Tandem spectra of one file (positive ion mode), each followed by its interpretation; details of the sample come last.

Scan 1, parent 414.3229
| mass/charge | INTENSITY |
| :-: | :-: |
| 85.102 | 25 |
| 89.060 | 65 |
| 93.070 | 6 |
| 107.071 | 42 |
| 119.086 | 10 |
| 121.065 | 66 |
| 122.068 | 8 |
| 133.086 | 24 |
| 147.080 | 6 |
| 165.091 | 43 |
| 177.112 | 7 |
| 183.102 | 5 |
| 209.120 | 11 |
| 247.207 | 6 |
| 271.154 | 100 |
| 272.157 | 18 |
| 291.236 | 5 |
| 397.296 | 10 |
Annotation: Likely formula C23H40O5 ([M+NH4]+, ion C23H44NO5+). Retention time: 6.1 min.
Ranked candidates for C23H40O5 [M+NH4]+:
- 0.30 CCCCCCC(C)(C)c1ccc(OCCOCCOCCOCCO)cc1
- 0.70 none of these
Peaks:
- 85.102 C6H13+
- 93.070 C7H9+
- 107.071 C4H11O3+
- 119.086 C9H11+
- 121.065 C8H9O+
- 147.080 C10H11O+
- 165.091 C10H13O2+
- 183.102 C10H15O3+
- 271.154 C14H23O5+
- 397.296 C23H41O5+ (NH3 lost)

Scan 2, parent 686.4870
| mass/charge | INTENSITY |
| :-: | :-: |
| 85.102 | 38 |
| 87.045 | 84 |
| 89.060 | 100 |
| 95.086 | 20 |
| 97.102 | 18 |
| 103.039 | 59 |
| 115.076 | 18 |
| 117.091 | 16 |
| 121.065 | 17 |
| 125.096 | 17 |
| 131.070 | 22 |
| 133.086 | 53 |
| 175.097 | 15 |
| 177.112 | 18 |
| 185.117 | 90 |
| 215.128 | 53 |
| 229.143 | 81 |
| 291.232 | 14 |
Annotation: Fragments with one fitting formula: 131.070 C6H11O3+, 125.096 C8H13O+, 121.065 C8H9O+, 117.091 C6H13O2+, 115.076 C6H11O2+, 103.039 C4H7O3+, 97.102 C7H13+, 95.086 C7H11+, 89.060 C4H9O2+, 87.045 C4H7O2+, 85.102 C6H13+. Often a marker: 89.060 (polyethylene glycol unit); isomers are possible. Retention time: 5.7 min.

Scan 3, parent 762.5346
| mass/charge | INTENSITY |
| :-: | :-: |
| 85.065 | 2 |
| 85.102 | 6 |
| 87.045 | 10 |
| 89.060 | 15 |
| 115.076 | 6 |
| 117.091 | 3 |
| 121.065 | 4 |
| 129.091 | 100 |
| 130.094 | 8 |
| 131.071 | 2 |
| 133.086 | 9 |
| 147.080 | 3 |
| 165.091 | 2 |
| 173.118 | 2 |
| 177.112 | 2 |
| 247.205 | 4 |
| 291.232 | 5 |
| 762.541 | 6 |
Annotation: Ion formula probably C38H77NNaO12+. This ion alone may not settle the call. Retention time: 5.8 min.
Peaks:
- 85.102 C6H13+
- 87.045 C4H7O2+
- 89.060 C4H9O2+
- 115.076 C6H11O2+
- 121.065 C8H9O+
- 129.091 C7H13O2+
- 291.232 C19H31O2+
- 762.541 C38H77NNaO12+ (precursor)

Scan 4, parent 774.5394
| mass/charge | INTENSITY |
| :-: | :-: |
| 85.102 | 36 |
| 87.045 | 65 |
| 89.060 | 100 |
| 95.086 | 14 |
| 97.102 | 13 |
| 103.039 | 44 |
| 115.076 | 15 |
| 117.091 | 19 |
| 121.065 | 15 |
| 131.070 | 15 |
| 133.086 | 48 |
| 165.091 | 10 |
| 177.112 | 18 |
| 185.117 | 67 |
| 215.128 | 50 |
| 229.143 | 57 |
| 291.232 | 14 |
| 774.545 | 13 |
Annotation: Fragments with one fitting formula: 121.065 C8H9O+, 117.091 C6H13O2+, 115.076 C6H11O2+, 103.039 C4H7O3+, 97.102 C7H13+, 95.086 C7H11+, 89.060 C4H9O2+, 87.045 C4H7O2+, 85.102 C6H13+. Often a marker: 89.060 (polyethylene glycol unit); isomers are possible. Retention time: 5.7 min.

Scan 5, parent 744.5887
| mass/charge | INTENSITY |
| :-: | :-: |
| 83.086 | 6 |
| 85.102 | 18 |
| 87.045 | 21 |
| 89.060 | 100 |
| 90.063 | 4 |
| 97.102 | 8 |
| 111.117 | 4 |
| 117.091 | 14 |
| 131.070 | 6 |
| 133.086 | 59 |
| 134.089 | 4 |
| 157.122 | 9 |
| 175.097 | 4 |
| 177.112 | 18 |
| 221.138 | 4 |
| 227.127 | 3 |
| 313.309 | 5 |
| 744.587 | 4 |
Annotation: Fragments with one fitting formula: 117.091 C6H13O2+, 97.102 C7H13+, 89.060 C4H9O2+, 87.045 C4H7O2+, 85.102 C6H13+, 83.086 C6H11+. Often a marker: 89.060 (polyethylene glycol unit); isomers are possible. Retention time: 6.0 min.

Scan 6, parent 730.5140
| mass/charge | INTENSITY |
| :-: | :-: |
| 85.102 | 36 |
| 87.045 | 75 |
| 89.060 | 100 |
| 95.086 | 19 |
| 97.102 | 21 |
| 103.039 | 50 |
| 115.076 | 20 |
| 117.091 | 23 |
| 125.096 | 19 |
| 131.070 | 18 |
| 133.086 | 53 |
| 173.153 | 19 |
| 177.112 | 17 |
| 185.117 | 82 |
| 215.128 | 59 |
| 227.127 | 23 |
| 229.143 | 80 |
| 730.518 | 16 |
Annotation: Fragments with one fitting formula: 125.096 C8H13O+, 117.091 C6H13O2+, 115.076 C6H11O2+, 103.039 C4H7O3+, 97.102 C7H13+, 95.086 C7H11+, 89.060 C4H9O2+, 87.045 C4H7O2+, 85.102 C6H13+. Often a marker: 89.060 (polyethylene glycol unit); isomers are possible. Retention time: 5.7 min.

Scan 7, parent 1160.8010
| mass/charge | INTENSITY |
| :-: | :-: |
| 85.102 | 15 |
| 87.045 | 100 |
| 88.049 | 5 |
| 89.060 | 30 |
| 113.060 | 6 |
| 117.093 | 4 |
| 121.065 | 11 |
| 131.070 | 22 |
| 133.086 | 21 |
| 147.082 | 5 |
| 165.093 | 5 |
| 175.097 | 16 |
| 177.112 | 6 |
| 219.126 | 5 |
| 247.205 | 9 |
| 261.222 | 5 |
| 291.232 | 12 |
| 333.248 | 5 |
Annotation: Fragments with one fitting formula: 113.060 C6H9O2+, 89.060 C4H9O2+, 87.045 C4H7O2+, 85.102 C6H13+. Often a marker: 89.060 (polyethylene glycol unit); isomers are possible. Retention time: 6.3 min.

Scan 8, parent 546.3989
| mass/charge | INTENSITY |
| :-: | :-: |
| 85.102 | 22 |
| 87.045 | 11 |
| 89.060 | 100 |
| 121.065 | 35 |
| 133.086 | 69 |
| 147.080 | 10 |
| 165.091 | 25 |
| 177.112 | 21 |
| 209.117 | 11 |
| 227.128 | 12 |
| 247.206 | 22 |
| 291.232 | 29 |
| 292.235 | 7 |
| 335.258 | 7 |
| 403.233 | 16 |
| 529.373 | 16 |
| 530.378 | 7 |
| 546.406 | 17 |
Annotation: Tentatively CCCCCCCCCc1ccc(OCCOCCOCCOCCOCCOCCOCCO)cc1 or a related isomer (C29H52O8, [M+NH4]+). Retention time: 6.0 min.
Ranked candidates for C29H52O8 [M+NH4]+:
- 0.22 CCCCCCCCCc1ccc(OCCOCCOCCOCCOCCOCCOCCO)cc1
- 0.18 CCCCCCC(C)(C)c1ccc(OCCOCCOCCOCCOCCOCCOCCO)cc1
- 0.60 none of these
Peaks:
- 85.102 C6H13+
- 87.045 C4H7O2+
- 121.065 C8H9O+
- 147.080 C10H11O+
- 165.091 C10H13O2+
- 209.117 C12H17O3+
- 227.128 C12H19O4+
- 247.206 C17H27O+
- 291.232 C19H31O2+
- 403.233 C20H35O8+
- 529.373 C29H53O8+ (NH3 lost)
- 546.406 C29H56NO8+ (precursor)

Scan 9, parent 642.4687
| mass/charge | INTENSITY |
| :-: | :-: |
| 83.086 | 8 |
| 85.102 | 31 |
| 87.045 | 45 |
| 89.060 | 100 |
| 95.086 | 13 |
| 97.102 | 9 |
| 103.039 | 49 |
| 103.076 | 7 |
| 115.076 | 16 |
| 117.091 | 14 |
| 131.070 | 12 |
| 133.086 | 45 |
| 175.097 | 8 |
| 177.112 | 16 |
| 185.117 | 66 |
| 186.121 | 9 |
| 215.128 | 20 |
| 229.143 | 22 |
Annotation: Fragments with one fitting formula: 131.070 C6H11O3+, 117.091 C6H13O2+, 115.076 C6H11O2+, 103.076 C5H11O2+, 103.039 C4H7O3+, 97.102 C7H13+, 95.086 C7H11+, 89.060 C4H9O2+, 87.045 C4H7O2+, 85.102 C6H13+, 83.086 C6H11+. Often a marker: 89.060 (polyethylene glycol unit); isomers are possible. Candidate ion formulas, none certain: C34H64N3O8+ 0.10; C32H69NO9P+ 0.08. Retention time: 5.7 min.

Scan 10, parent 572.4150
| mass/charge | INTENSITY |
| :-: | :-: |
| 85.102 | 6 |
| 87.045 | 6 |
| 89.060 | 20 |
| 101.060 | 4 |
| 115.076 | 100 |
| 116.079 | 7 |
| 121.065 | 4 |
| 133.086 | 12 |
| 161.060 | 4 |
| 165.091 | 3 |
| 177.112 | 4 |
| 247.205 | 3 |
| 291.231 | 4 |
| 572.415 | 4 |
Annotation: Likely formula C31H54O8 ([M+NH4]+, ion C31H58NO8+). Retention time: 5.8 min.
Ranked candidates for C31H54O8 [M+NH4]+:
- 0.20 CCCCCCCCCc1ccc(OCCOCCOCCOCCOCCOCCOC(=O)CCC)cc1
- 0.07 C=COCCOCCOCCOCCOCCOCCOCCOc1ccc(CCCCCCCCC)cc1
- 0.73 none of these
Peaks:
- 85.102 C6H13+
- 87.045 C4H7O2+
- 101.060 C5H9O2+
- 115.076 C6H11O2+
- 121.065 C8H9O+
- 161.060 C10H9O2+
- 572.415 C31H58NO8+ (precursor)

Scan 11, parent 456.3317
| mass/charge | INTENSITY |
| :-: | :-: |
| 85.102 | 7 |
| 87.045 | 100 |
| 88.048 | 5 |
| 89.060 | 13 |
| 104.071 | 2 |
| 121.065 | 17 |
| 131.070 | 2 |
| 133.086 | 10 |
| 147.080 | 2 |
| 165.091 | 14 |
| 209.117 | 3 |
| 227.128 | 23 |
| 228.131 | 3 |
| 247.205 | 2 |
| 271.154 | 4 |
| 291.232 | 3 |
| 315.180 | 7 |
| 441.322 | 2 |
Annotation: Candidate ion formulas, none certain: C25H46NO6+ 0.83. If C25H46NO6+: peaks explained: 315.180 C16H27O6+, 271.154 C14H23O5+, 227.128 C12H19O4+, 165.091 C10H13O2+, 121.065 C8H9O+, 87.045 C4H7O2+, 85.102 C6H13+. Retention time: 5.7 min.

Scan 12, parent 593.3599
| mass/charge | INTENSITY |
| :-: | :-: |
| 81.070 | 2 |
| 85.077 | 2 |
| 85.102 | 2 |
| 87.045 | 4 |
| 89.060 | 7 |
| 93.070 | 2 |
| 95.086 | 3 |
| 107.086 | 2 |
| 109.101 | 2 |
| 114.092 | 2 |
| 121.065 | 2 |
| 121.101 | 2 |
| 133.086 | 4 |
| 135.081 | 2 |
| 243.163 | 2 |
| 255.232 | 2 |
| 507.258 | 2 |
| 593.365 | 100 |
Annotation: Fragments with one fitting formula: 121.101 C9H13+, 121.065 C8H9O+, 114.092 C6H12NO+, 109.101 C8H13+, 107.086 C8H11+, 95.086 C7H11+, 93.070 C7H9+, 89.060 C4H9O2+, 87.045 C4H7O2+, 85.102 C6H13+, 85.077 C4H9N2+, 81.070 C6H9+. Often a marker: 89.060 (polyethylene glycol unit); isomers are possible. Retention time: 5.7 min.

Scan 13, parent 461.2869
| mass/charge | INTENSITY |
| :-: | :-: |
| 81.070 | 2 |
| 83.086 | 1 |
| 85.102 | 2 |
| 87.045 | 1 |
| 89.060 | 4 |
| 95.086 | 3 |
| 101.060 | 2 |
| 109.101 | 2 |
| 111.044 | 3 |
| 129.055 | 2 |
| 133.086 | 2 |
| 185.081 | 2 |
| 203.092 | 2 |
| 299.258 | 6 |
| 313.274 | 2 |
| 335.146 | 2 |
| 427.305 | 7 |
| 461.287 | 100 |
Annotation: Fragments with one fitting formula: 129.055 C6H9O3+, 111.044 C6H7O2+, 109.101 C8H13+, 101.060 C5H9O2+, 95.086 C7H11+, 89.060 C4H9O2+, 87.045 C4H7O2+, 85.102 C6H13+, 83.086 C6H11+, 81.070 C6H9+. Often a marker: 89.060 (polyethylene glycol unit); isomers are possible. Retention time: 5.7 min.

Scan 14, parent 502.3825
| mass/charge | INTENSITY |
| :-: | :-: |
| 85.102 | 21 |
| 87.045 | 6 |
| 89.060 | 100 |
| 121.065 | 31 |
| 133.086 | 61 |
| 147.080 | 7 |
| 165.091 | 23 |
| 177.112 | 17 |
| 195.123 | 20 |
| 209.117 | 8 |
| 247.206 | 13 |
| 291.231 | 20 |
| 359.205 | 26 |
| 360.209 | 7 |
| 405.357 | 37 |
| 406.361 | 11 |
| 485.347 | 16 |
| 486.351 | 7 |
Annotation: Fragments with one fitting formula: 121.065 C8H9O+, 89.060 C4H9O2+, 87.045 C4H7O2+, 85.102 C6H13+. Often a marker: 89.060 (polyethylene glycol unit); isomers are possible. Retention time: 6.3 min.

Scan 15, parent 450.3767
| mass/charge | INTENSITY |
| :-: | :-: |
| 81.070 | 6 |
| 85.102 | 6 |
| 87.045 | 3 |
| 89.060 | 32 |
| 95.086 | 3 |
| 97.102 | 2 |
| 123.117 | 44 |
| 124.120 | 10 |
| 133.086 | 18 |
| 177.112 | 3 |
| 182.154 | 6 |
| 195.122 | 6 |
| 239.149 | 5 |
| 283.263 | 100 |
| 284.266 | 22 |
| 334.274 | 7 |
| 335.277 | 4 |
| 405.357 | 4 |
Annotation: The ion is C24H52NO6+. Much of the strong signal is not assigned to this ion. Retention time: 5.9 min.

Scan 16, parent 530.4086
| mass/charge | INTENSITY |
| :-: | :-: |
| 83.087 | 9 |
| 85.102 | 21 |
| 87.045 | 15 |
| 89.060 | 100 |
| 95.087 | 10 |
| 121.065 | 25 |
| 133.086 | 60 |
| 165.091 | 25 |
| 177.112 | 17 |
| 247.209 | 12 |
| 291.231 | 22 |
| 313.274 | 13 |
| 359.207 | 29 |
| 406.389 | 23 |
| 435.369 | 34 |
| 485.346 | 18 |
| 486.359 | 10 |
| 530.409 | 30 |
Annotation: Fragments with one fitting formula: 121.065 C8H9O+, 89.060 C4H9O2+, 87.045 C4H7O2+, 85.102 C6H13+. Often a marker: 89.060 (polyethylene glycol unit); isomers are possible. Retention time: 6.1 min.

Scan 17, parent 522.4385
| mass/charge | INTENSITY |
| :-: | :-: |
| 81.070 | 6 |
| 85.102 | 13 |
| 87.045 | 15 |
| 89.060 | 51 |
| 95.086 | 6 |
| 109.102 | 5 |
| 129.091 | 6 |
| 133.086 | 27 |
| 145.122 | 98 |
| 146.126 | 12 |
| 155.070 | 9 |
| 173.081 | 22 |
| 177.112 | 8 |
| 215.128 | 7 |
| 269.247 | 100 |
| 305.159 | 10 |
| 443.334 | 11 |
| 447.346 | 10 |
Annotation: Ion formula probably C28H60NO7+. A better scan would help confirm this. Retention time: 5.7 min.
Peaks:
- 81.070 C6H9+
- 85.102 C6H13+
- 87.045 C4H7O2+
- 95.086 C7H11+
- 109.102 C8H13+
- 129.091 C7H13O2+
- 145.122 C8H17O2+
- 155.070 C8H11O3+
- 173.081 C8H13O4+
- 215.128 C11H19O4+
- 269.247 C17H33O2+

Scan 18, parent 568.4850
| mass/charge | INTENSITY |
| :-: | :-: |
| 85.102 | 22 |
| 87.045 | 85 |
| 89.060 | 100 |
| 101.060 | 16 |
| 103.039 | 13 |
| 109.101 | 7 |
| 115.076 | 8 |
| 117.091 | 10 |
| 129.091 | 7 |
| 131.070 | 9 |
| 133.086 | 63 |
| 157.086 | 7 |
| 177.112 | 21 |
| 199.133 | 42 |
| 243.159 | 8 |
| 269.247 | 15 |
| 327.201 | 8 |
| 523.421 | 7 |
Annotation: Fragments with one fitting formula: 117.091 C6H13O2+, 115.076 C6H11O2+, 109.101 C8H13+, 103.039 C4H7O3+, 101.060 C5H9O2+, 89.060 C4H9O2+, 87.045 C4H7O2+, 85.102 C6H13+. Often a marker: 89.060 (polyethylene glycol unit); isomers are possible. Retention time: 5.8 min.

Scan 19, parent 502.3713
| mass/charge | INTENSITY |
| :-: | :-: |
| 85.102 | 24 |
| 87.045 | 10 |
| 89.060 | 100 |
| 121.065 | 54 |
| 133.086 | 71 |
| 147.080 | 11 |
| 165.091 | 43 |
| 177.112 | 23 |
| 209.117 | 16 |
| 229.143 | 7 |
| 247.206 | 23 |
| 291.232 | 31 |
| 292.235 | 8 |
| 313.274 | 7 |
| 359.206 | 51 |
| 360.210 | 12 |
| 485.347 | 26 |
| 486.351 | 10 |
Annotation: Tentatively CCCCCCCCCc1ccc(OCCOCCOCCOCCOCCOCCO)cc1 or a related isomer (C27H48O7, [M+NH4]+). Retention time: 6.0 min.
Ranked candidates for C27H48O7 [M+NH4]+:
- 0.21 CCCCCCC(C)(C)c1ccc(OCCOCCOCCOCCOCCOCCO)cc1
- 0.14 CCCCCCCCCc1ccc(OCCOCCOCCOCCOCCOCCO)cc1
- 0.65 none of these
Peaks:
- 85.102 C6H13+
- 87.045 C4H7O2+
- 121.065 C8H9O+
- 147.080 C10H11O+
- 165.091 C10H13O2+
- 209.117 C12H17O3+
- 229.143 C12H21O4+
- 247.206 C17H27O+
- 313.274 C19H37O3+
- 359.206 C18H31O7+
- 485.347 C27H49O7+ (NH3 lost)

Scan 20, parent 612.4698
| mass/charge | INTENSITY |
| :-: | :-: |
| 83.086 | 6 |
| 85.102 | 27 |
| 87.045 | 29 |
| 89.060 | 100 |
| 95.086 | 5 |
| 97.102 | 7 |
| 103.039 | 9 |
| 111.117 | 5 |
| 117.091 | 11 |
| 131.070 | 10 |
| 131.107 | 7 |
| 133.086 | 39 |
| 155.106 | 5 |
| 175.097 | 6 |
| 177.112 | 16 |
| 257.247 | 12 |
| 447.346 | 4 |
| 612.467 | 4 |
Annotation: Likely formula C31H62O10 ([M+NH4]+, ion C31H66NO10+). A better scan would help confirm this. Retention time: 5.9 min.
Ranked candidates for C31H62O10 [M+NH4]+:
- 0.08 CCCCCCCCCCCCCOCCOCCOCCOCCOCCOCCOCCOCCC(=O)OC
- 0.04 CCCCCCCCCCCCCCCOCCOCCOCCOCCOCCOCCOCCOCC(=O)O
- 0.88 none of these
Peaks:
- 83.086 C6H11+
- 85.102 C6H13+
- 87.045 C4H7O2+
- 89.060 C4H9O2+
- 95.086 C7H11+
- 97.102 C7H13+
- 103.039 C4H7O3+
- 111.117 C8H15+
- 117.091 C6H13O2+
- 131.070 C6H11O3+
- 131.107 C7H15O2+
- 155.106 C9H15O2+
- 175.097 C8H15O4+
- 177.112 C8H17O4+
- 257.247 C16H33O2+
- 612.467 C31H66NO10+ (precursor)

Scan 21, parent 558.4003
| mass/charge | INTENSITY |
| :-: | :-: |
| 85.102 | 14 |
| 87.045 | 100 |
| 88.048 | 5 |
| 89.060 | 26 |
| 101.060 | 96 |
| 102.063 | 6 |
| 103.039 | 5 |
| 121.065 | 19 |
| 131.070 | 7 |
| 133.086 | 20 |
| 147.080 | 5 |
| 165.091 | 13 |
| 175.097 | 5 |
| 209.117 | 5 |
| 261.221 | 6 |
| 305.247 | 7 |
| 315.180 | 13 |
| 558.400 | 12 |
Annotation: Ion formula probably C30H56NO8+. This ion alone may not settle the call. Retention time: 5.7 min.
Peaks:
- 85.102 C6H13+
- 87.045 C4H7O2+
- 101.060 C5H9O2+
- 103.039 C4H7O3+
- 121.065 C8H9O+
- 131.070 C6H11O3+
- 147.080 C10H11O+
- 165.091 C10H13O2+
- 175.097 C8H15O4+
- 209.117 C12H17O3+
- 261.221 C18H29O+
- 305.247 C20H33O2+
- 315.180 C16H27O6+
- 558.400 C30H56NO8+ (precursor)

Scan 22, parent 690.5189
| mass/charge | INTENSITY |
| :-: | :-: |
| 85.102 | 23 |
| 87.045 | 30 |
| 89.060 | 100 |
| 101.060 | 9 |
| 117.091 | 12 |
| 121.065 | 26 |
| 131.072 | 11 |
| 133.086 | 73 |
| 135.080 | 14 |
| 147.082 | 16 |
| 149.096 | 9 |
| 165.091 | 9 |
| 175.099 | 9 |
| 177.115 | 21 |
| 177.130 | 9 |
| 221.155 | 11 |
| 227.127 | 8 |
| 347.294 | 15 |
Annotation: Fragments with one fitting formula: 149.096 C10H13O+, 121.065 C8H9O+, 117.091 C6H13O2+, 101.060 C5H9O2+, 89.060 C4H9O2+, 87.045 C4H7O2+, 85.102 C6H13+. Often a marker: 89.060 (polyethylene glycol unit); isomers are possible. Retention time: 5.8 min.

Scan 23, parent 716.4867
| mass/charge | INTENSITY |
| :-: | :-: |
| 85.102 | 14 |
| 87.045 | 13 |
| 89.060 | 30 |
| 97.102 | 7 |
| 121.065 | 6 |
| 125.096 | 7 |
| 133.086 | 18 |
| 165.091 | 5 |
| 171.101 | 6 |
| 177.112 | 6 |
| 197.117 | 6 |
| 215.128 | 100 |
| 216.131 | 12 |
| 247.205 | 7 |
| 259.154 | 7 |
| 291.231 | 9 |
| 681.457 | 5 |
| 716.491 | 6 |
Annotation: Fragments with one fitting formula: 125.096 C8H13O+, 121.065 C8H9O+, 97.102 C7H13+, 89.060 C4H9O2+, 87.045 C4H7O2+, 85.102 C6H13+. Often a marker: 89.060 (polyethylene glycol unit); isomers are possible. Retention time: 5.7 min.

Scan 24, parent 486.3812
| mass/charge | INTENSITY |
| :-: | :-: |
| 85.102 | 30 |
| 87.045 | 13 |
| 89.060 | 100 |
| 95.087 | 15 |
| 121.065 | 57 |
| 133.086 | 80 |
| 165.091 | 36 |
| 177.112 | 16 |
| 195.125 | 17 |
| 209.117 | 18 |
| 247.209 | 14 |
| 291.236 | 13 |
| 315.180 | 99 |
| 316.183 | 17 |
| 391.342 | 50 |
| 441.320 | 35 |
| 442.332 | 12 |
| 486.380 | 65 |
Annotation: Likely formula C27H48O6 ([M+NH4]+, ion C27H52NO6+). Retention time: 6.1 min.
Peaks:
- 85.102 C6H13+
- 121.065 C8H9O+
- 165.091 C10H13O2+
- 195.125 C11H17NO2+•
- 209.117 C12H17O3+
- 315.180 C16H27O6+
- 391.342 C22H47O5+ (C5H5NO lost)
- 441.320 C25H45O6+ (C2H7N lost)
- 486.380 C27H52NO6+ (precursor)

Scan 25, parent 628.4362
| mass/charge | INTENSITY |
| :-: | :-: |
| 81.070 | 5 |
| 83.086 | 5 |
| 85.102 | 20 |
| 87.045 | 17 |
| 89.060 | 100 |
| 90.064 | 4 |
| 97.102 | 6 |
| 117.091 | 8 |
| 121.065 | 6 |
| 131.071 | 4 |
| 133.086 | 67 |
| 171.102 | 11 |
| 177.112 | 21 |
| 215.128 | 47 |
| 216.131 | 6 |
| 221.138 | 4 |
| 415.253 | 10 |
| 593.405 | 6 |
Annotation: Fragments with one fitting formula: 121.065 C8H9O+, 117.091 C6H13O2+, 97.102 C7H13+, 89.060 C4H9O2+, 87.045 C4H7O2+, 85.102 C6H13+, 83.086 C6H11+. Often a marker: 89.060 (polyethylene glycol unit); isomers are possible. Retention time: 5.7 min.

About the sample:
Listed for the study as a whole: Homo sapiens, environmental samples
Acquired on: Orbitrap (Q-Exactive)
Study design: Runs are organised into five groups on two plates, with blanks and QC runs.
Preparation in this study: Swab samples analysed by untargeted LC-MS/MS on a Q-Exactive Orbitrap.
Run details: material: swab
MassIVE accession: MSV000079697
